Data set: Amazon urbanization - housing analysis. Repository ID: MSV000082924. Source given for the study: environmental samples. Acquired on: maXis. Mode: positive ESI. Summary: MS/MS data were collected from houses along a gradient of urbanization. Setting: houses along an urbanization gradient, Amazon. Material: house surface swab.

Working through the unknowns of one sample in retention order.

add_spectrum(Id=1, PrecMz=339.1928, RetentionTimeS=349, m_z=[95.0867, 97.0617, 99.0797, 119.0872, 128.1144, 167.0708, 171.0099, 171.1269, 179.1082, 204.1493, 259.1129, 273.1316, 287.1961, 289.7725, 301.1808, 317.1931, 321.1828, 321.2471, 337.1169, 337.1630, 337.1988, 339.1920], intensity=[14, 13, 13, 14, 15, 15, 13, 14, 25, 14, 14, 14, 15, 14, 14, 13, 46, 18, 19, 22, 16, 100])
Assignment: Tentative composition C20H28NaO3+. Another ion of the same compound would help confirm this.

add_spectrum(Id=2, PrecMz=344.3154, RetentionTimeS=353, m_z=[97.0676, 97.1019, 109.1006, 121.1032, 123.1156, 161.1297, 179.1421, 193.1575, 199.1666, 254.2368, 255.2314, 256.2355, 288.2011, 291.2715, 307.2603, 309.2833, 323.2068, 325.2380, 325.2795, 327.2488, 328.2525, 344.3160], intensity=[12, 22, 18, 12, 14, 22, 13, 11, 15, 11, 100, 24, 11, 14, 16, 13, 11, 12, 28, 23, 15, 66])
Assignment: Tentative composition C20H42NO3+. Much of the strong signal is not assigned to this ion.

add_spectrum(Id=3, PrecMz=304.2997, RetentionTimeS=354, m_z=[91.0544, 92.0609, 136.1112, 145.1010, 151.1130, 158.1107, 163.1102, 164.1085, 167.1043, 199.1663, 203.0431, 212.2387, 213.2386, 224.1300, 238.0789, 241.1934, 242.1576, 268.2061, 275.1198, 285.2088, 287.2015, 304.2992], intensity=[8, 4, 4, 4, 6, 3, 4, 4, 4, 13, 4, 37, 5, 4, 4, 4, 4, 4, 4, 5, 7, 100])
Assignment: Tentatively Benzododecinium, CCCCCCCCCCCC[N+](C)(C)Cc1ccccc1 or a related isomer (C21H38N, [M]+).

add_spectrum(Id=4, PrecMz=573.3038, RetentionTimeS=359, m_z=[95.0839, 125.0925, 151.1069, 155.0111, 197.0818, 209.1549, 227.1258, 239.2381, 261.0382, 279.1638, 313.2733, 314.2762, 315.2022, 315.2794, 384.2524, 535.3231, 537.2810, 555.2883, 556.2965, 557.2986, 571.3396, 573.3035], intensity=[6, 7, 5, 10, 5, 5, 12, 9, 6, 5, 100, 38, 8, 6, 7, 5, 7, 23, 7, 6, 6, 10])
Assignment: Tentatively the lipid LPI 16:0 (C25H49O12P, [M+H]+). Estimated probability 0.60.
Peak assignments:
  155.0111 C3H8O5P+
  197.0818 C10H13O4+
  209.1549 C13H21O2+
  227.1258 C12H19O4+
  239.2381 C16H31O+
  313.2733 C19H37O3+
  537.2810 C25H46O10P+ loss of 2 H2O
  555.2883 C25H48O11P+ loss of H2O
  573.3035 precursor

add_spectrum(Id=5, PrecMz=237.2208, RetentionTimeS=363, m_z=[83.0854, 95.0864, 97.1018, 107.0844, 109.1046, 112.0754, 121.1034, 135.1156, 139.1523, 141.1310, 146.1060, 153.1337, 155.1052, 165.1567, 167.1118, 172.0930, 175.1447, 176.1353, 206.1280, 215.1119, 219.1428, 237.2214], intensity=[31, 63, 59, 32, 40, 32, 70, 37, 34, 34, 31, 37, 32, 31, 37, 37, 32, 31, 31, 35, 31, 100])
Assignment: Composition C16H29O+; not identified further. Much of the strong signal is not assigned to this ion.

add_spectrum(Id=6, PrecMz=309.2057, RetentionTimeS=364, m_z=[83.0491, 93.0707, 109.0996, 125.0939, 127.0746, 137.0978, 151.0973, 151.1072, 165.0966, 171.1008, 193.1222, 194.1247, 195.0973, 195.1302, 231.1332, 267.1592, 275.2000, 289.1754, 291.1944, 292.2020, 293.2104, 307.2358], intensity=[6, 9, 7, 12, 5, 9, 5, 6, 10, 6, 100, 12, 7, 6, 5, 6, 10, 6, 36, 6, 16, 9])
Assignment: Tentative composition C18H29O4+. Estimated probability 0.82.
Peak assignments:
  83.0491 C5H7O+
  93.0707 C7H9+
  127.0746 C7H11O2+ loss of C11H18O2
  151.0973 C6H15O4+ loss of C12H14
  171.1008 C9H15O3+ loss of C9H14O
  193.1222 C12H17O2+ loss of C6H12O2
  267.1592 C15H23O4+ loss of C3H6
  291.1944 C18H27O3+ loss of H2O

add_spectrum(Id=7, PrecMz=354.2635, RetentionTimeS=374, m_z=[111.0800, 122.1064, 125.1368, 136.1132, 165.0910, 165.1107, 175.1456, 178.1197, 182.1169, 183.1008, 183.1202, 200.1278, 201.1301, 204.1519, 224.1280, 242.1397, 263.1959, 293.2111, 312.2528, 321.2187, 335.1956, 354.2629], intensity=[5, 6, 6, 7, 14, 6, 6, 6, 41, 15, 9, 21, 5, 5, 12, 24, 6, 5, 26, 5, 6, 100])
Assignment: Tentative composition C20H36NO4+. Estimated probability 0.71.
Peak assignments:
  111.0800 C7H11O+
  136.1132 C9H14N+
  165.0910 C10H13O2+ loss of C10H23NO2
  182.1169 C10H16NO2+ loss of C10H20O2
  183.1008 C10H15O3+ loss of C10H21NO
  200.1278 C10H18NO3+ loss of C10H18O
  204.1519 C14H20O+•
  224.1280 C12H18NO3+ loss of C8H18O
  242.1397 C12H20NO4+ loss of C8H16
  293.2111 C18H29O3+ loss of C2H7NO
  312.2528 C18H34NO3+ loss of C2H2O
  354.2629 precursor

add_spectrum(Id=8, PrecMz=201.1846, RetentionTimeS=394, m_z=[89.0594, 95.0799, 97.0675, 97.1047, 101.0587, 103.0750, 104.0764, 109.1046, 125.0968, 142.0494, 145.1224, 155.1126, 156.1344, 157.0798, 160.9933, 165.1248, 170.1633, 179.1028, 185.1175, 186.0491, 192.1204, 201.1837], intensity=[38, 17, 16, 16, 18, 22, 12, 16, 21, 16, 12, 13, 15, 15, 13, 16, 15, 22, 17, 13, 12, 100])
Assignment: Tentative composition C12H25O2+. Much of the strong signal is not assigned to this ion.

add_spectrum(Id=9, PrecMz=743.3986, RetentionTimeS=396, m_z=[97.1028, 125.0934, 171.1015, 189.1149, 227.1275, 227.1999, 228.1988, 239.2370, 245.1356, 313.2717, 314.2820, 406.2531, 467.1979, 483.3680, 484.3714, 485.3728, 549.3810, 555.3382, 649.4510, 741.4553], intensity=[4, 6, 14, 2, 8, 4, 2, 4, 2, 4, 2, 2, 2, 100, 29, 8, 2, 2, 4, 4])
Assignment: Tentatively the lipid PI 25:1;O2 (C34H63O15P, [M+H]+). Estimated probability 0.65.
Peak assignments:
  171.1015 C9H15O3+
  227.1275 C12H19O4+
  313.2717 C19H37O3+
  483.3680 C28H51O6+

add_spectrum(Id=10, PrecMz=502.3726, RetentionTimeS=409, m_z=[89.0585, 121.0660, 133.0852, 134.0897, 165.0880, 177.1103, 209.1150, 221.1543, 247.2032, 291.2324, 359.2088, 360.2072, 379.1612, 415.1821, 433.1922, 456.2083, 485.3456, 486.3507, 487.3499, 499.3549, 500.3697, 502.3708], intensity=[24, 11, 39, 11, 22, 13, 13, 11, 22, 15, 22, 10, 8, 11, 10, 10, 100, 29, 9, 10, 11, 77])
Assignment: Tentative composition C27H52NO7+. Estimated probability 0.57.
Ranked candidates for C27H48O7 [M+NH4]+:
  CCCCCCCCCc1ccc(OCCOCCOCCOCCOCCOCCO)cc1, p=38%
  CCCCCCCCCc1ccccc1OCCOCCOCCOCCOCCOCCO, p=11%
  none of these, p=51%
Peak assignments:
  121.0660 C8H9O+
  221.1543 C14H21O2+
  359.2088 C18H31O7+ loss of C9H21N
  485.3456 C27H49O7+ loss of NH3
  502.3708 precursor

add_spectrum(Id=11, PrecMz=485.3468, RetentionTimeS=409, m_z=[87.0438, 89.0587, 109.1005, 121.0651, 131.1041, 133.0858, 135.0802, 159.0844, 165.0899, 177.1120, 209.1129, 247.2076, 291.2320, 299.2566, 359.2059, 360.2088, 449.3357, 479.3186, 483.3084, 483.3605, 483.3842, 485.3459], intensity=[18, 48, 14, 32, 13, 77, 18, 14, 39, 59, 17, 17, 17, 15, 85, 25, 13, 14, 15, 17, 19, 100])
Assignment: Tentative composition C27H49O7+. Estimated probability 0.57.
Ranked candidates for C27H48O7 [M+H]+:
  CCCCCCCCCc1ccc(OCCOCCOCCOCCOCCOCCO)cc1, p=45%
  none of these, p=55%
Peak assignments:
  87.0438 C4H7O2+
  109.1005 C8H13+
  121.0651 C8H9O+
  135.0802 C9H11O+
  165.0899 C10H13O2+
  291.2320 C19H31O2+ loss of C8H18O5
  299.2566 C18H35O3+ loss of C9H14O4
  359.2059 C18H31O7+ loss of C9H18
  485.3459 precursor

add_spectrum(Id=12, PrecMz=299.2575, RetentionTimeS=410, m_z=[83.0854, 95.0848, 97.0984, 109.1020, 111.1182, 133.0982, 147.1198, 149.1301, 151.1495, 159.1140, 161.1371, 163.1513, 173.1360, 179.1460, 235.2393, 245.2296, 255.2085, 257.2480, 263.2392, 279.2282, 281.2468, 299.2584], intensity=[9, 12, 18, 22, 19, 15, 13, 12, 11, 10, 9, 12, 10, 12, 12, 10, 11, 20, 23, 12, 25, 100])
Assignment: Composition C18H35O3+; not identified further.

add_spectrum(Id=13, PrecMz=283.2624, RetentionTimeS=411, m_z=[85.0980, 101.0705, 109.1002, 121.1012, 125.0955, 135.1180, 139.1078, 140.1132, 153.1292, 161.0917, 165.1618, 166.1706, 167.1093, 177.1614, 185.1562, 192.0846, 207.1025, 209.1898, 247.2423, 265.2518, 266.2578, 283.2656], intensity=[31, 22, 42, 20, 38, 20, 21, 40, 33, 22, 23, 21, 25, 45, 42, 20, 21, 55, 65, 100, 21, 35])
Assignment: Composition C18H35O2+; not identified further. Much of the strong signal is not assigned to this ion.

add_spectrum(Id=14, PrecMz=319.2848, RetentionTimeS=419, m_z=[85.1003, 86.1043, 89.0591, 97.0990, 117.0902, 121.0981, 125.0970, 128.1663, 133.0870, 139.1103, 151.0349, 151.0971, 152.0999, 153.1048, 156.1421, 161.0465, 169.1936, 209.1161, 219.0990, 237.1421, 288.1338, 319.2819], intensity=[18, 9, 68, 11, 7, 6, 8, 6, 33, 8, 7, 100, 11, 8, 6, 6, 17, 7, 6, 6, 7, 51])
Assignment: Tentatively Triethylene Glycol Monododecyl Ether, CCCCCCCCCCCCOCCOCCOCCO or a related isomer (C18H38O4, [M+H]+). Likely class: Organooxygen compounds. Estimated probability 0.65.
Ranked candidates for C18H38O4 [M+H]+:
  Triethylene Glycol Monododecyl Ether, CCCCCCCCCCCCOCCOCCOCCO, p=65%
  none of these, p=35%
Peak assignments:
  85.1003 C6H13+
  117.0902 C6H13O2+
  125.0970 C8H13O+ loss of C10H26O3
  151.0971 C6H15O4+ loss of C12H24
  319.2819 precursor

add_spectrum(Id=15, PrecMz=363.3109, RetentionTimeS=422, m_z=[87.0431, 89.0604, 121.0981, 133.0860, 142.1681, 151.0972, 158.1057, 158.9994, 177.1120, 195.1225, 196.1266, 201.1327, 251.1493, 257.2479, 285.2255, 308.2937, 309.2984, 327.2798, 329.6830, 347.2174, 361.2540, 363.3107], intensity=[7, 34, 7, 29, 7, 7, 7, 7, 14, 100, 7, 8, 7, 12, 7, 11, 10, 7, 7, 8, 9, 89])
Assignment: Tentatively 3,6,9,12-Tetraoxatetracosan-1-ol, CCCCCCCCCCCCOCCOCCOCCOCCO or a related isomer (C20H42O5, [M+H]+). Likely class: Organooxygen compounds. Estimated probability 0.57.
Ranked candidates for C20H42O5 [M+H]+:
  3,6,9,12-Tetraoxatetracosan-1-ol, CCCCCCCCCCCCOCCOCCOCCOCCO, p=43%
  none of these, p=57%
Peak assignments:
  87.0431 C4H7O2+
  151.0972 C6H15O4+
  195.1225 C8H19O5+ loss of C12H24
  257.2479 C16H33O2+ loss of C4H10O3
  363.3107 precursor

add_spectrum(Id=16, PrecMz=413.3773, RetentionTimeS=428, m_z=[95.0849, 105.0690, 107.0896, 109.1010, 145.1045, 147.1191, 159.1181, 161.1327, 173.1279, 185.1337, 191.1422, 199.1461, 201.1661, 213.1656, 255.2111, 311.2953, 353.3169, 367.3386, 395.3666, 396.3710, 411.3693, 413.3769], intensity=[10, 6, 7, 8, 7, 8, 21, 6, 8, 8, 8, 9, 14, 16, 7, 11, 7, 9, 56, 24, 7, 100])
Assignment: Composition C29H49O+; not identified further.

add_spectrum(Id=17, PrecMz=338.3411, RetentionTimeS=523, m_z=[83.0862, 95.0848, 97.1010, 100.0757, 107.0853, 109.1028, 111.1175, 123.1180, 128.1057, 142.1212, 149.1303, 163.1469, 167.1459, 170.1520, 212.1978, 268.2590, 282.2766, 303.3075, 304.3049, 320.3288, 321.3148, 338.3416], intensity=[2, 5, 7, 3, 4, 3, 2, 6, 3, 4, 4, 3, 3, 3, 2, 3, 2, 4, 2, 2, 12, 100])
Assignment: Tentatively the lipid FA 22:1 amide (C22H43NO, [M+H]+). Estimated probability 0.59.
Peak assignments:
  83.0862 C6H11+
  95.0848 C7H11+
  97.1010 C7H13+
  100.0757 C5H10NO+
  107.0853 C8H11+
  111.1175 C8H15+
  123.1180 C9H15+
  128.1057 C7H14NO+
  163.1469 C12H19+ loss of C10H25NO
  320.3288 C22H42N+ loss of H2O
  321.3148 C22H41O+ loss of NH3
  338.3416 precursor

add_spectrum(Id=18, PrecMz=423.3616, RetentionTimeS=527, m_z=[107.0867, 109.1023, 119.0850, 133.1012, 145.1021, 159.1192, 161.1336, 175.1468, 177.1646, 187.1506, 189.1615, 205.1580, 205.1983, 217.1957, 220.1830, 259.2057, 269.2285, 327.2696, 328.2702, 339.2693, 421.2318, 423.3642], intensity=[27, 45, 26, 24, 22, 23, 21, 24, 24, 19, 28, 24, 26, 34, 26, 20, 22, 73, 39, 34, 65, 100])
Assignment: Tentative composition C30H47O+. Estimated probability 0.59.
Peak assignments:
  107.0867 C8H11+
  109.1023 C8H13+
  119.0850 C9H11+
  133.1012 C10H13+
  145.1021 C11H13+
  161.1336 C12H17+
  175.1468 C13H19+
  177.1646 C13H21+
  205.1580 C14H21O+
  217.1957 C16H25+
  220.1830 C15H24O+•
  259.2057 C18H27O+ loss of C12H20
  327.2696 C23H35O+ loss of C7H12
  339.2693 C24H35O+ loss of C6H12
  423.3642 precursor

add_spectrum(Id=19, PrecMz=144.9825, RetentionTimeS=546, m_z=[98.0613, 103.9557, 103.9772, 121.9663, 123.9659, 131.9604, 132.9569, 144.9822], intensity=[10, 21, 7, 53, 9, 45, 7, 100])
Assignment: Likely inorganic or metal-containing ion. Estimated probability 0.80.

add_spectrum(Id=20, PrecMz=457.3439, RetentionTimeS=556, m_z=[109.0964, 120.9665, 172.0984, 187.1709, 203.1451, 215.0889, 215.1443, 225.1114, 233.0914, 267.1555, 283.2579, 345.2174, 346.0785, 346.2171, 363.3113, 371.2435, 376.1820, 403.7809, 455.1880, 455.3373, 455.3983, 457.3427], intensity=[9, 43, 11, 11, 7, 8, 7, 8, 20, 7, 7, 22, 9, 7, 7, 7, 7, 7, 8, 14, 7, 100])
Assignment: Tentative composition C24H51NaO4P+.

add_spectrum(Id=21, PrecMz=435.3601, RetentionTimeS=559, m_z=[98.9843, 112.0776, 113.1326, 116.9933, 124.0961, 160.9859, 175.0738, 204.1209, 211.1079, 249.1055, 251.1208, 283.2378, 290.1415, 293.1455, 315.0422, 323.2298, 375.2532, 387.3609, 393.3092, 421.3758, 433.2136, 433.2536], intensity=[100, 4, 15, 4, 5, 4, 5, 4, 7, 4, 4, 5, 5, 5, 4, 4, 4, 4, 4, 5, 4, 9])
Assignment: Tentatively Tris(2-ethylhexyl)phosphate, CCCCC(CC)COP(=O)(OCC(CC)CCCC)OCC(CC)CCCC (C24H51O4P, [M+H]+). Likely class: Organic phosphoric acids and derivatives. Estimated probability 0.62.
Ranked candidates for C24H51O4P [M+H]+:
  Tris(2-ethylhexyl)phosphate, CCCCC(CC)COP(=O)(OCC(CC)CCCC)OCC(CC)CCCC, p=62%
  none of these, p=38%
Peak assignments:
  98.9843 H4O4P+
  113.1326 C8H17+
  211.1079 C8H20O4P+

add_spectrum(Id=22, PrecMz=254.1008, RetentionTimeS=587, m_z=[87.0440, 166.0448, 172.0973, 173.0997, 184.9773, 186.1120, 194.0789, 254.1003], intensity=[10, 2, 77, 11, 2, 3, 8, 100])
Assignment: Tentatively 2-[acetyl(2-acetyloxyethyl)amino]ethyl acetate, CC(=O)OCCN(CCOC(C)=O)C(C)=O or a related isomer (C10H17NO5, [M+Na]+). Estimated probability 0.51.
Ranked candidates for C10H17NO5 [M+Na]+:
  2-[acetyl(2-acetyloxyethyl)amino]ethyl acetate, CC(=O)OCCN(CCOC(C)=O)C(C)=O, p=49%
  none of these, p=51%
Peak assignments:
  87.0440 C4H7O2+ loss of C6H10NNaO3
  172.0973 C8H14NO3+ loss of C2H3NaO2
  194.0789 C8H13NNaO3+ loss of C2H4O2
  254.1003 precursor

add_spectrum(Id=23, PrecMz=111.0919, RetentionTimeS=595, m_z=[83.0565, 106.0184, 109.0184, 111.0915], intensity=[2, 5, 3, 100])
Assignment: Tentative composition C6H11N2+.
